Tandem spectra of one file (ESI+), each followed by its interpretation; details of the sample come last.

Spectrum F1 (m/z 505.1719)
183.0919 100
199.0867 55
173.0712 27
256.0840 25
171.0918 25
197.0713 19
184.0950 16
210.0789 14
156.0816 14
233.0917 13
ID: Fragment formulas: 199.0867 C12H11N2O+, 197.0713 C12H9N2O+, 183.0919 C12H11N2+, 173.0712 C10H9N2O+, 171.0918 C11H11N2+, 156.0816 C11H10N+. C26H25N4O7+; most likely C26H24N4O7 as [M+H]+. No structure assigned. Estimated probability 0.88. RT = 6.0 min.
Possible structures for C26H24N4O7 [M+H]+ (probability): Tryptoquialanine B, CC(=O)OC(C)c1nc2ccccc2c(=O)n1C1CC2(OC1=O)c1ccccc1N1C(=O)C(C)N(O)C12, p=0.15; CC(=O)ON1C(C)C(=O)N2c3ccccc3C3(CC(n4c(C(C)O)nc5ccccc5c4=O)C(=O)O3)C21 (in silico), p=0.04; something else, p=0.81

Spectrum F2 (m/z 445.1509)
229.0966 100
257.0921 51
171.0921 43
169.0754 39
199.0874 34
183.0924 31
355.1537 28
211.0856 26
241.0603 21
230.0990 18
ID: C24H21N4O5+; most likely C24H20N4O5 as [M+H]+. No structure assigned. Estimated probability 0.76. RT = 5.6 min.
Possible structures for C24H20N4O5 [M+H]+ (probability): CC(=O)N1C(C)C(=O)N2c3ccccc3C3(CC(n4cnc5ccccc5c4=O)C(=O)O3)C21, p=0.10; CC(=O)c1nc2ccccc2c(=O)n1C1CC2(OC1=O)c1ccccc1N1C(=O)C(C)NC12 (in silico), p=0.07; something else, p=0.83

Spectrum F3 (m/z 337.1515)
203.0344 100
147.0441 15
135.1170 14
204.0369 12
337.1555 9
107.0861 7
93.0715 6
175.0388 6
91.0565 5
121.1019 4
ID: By mass alone: 135.1170 C10H15+, 107.0861 C8H11+. RT = 6.1 min

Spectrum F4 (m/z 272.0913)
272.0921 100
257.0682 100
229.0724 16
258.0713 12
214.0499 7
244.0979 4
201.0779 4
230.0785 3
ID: C15H14NO4+; most likely C15H13NO4 as [M+H]+. No structure assigned. This scan alone may not settle the call. Estimated probability 0.92. RT = 5.6 min

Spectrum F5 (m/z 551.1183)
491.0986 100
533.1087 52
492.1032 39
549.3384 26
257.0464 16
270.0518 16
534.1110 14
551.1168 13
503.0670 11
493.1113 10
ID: Neutral losses: H2O to 533.1087, C2H4O2 to 491.0986. Fragments: 533.1087 C28H21O11+, 491.0986 C26H19O10+. Ion formula probably C28H23O12+. Estimated probability 0.57. RT = 5.9 min

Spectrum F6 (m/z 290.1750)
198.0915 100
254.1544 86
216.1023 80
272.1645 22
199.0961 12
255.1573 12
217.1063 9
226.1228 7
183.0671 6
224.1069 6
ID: Neutral losses: H2O to 272.1645, 2 H2O to 254.1544. Main product ions: 272.1645 C17H22NO2+, 254.1544 C17H20NO+, 226.1228 C15H16NO+, 224.1069 C15H14NO+, 216.1023 C13H14NO2+. Composition C17H24NO3+; not identified further. Estimated probability 0.97. RT = 6.1 min

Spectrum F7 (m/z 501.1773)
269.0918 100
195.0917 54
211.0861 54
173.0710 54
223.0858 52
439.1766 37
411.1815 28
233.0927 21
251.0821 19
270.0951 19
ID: Likely calcium adduct ion: CaC17H36N3O9Cl+. Estimated probability 0.52. RT = 5.7 min

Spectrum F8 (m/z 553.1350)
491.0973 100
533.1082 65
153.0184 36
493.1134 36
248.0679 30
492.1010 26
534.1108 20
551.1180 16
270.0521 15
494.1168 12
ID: Neutral losses: C2H4O2 to 493.1134. Fragment formulas: 491.0973 C26H19O10+, 153.0184 C7H5O4+. Ion formula probably C28H25O12+. Estimated probability 0.54. RT = 5.8 min

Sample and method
Source given for the study: food metagenome
Instrument: maXis
Study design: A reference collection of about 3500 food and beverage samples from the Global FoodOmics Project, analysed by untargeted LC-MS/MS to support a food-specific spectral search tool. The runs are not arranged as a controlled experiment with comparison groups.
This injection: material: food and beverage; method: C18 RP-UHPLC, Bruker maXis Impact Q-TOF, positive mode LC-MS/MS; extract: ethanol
Title: Global Foodomics dataset 3500
Accession: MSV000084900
